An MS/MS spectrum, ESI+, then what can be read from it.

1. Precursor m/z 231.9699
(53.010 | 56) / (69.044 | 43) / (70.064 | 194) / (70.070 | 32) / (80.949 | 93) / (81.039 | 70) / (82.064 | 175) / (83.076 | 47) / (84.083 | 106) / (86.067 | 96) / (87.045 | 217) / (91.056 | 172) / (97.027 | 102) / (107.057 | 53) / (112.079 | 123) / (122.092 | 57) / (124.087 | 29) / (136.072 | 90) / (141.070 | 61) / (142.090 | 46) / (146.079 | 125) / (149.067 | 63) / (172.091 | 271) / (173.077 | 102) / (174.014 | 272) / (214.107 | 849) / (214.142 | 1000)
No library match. Formula: undetermined. Retention time: 38.7 min.

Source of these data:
Source given for the study: vinegar
Mass spectrometer: Agilent 5977B,  TripleTOF5600
Material: commercial vinegar
Title: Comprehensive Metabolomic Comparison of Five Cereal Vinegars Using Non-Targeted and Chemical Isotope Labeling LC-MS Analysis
Tags: GC-MS, LC-MS
